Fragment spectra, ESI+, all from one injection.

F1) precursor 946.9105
946.9141 (100) [precursor]  649.6443 (66)  647.6311 (46) [C43H83O3+]  673.6472 (33) [C45H85O3+]  645.6127 (15)  929.8857 (14) [C61H117O5+ loss of NH3]  561.5181 (8)  577.5162 (6) [C37H69O4+]  603.5320 (5)  619.5984 (5)  675.6638 (5) [C45H87O3+]  911.9440 (4)  575.5016 (4)  617.5837 (4) [C41H77O3+]
Which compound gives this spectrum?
The ion is C61H120NO5+. Class: Glycerolipids. A better scan would help confirm this. It comes off at 712 s.

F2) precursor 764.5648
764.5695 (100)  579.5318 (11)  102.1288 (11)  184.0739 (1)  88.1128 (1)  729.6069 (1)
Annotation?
Small ions: 102.1288 C6H16N+, 88.1128 C5H14N+. No confident formula. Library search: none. It comes off at 765 s.

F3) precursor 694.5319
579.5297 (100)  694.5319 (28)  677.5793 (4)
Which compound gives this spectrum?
Tentative composition C37H77NO8P+. Another ion of the same compound would help confirm this. It comes off at 804 s.

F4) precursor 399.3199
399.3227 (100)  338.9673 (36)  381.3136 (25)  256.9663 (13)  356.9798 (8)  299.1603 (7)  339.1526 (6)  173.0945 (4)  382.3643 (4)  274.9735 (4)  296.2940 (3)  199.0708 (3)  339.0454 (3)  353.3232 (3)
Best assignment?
Mass differences fit H2O to 381.3136. No confident formula. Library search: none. It comes off at 825 s.

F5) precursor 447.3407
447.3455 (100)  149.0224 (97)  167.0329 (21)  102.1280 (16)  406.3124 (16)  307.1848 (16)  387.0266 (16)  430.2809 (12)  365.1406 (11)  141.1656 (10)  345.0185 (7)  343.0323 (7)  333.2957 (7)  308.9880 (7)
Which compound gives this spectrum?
The ion is C28H47O4+. A better scan would help confirm this. It comes off at 850 s.

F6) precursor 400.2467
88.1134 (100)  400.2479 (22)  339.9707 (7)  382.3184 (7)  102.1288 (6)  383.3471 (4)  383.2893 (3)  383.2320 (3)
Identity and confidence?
Small ions: 102.1288 C6H16N+, 88.1134 C5H14N+. Tentative formulas, best first: C24H34NO4+ (41% of fragment height). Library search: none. It comes off at 862 s.

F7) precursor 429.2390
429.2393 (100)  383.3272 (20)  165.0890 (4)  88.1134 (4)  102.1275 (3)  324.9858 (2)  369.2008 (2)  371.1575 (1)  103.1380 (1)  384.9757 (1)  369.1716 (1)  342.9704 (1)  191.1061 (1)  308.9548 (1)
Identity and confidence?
Small ions: 102.1275 C6H16N+, 88.1134 C5H14N+. No confident formula. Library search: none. It comes off at 868 s.

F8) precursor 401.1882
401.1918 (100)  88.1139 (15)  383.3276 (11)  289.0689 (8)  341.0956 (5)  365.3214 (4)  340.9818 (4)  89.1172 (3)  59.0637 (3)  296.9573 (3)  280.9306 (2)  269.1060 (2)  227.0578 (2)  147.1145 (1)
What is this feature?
No confident formula. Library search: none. It comes off at 927 s.

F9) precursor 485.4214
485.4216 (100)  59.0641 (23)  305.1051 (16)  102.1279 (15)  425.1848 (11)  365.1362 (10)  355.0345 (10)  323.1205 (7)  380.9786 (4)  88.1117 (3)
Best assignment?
Small ions: 102.1279 C6H16N+, 88.1117 C5H14N+. No confident formula. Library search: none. It comes off at 962 s.

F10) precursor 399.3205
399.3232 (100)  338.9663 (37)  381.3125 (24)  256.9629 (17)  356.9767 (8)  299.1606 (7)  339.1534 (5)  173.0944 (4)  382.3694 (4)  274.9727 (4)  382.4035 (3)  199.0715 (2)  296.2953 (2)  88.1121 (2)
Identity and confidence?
Mass differences fit H2O to 381.3125. Small ions: 88.1121 C5H14N+. No confident formula. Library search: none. It comes off at 978 s.

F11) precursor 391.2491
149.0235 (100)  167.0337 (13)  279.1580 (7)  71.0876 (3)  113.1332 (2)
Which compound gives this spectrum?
Tentative formulas, best first: C20H39O5S+ (70% of fragment height). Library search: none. It comes off at 986 s.

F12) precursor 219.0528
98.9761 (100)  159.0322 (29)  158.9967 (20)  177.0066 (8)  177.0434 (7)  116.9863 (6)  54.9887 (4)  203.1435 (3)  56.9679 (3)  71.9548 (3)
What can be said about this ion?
Reads as metal adduct ion. It comes off at 1080 s.

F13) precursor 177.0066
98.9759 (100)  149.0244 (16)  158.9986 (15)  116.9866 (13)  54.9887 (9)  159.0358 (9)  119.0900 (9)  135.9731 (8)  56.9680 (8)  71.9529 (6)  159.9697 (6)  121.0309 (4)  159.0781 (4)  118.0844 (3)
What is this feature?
Reads as metal adduct ion. It comes off at 1086 s.

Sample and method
Sample origin: Rattus norvegicus
Sample metadata: feeding state: Fed; method: reversed phase LC-QTOF; time: 52 weeks of diet; genotype: high capacity runner; treatment: ad libitum feeding; material: plasma
Title: Metabolomics Workbench ST000758 - GNPS - Effects of caloric restriction in HCR/LCR rats
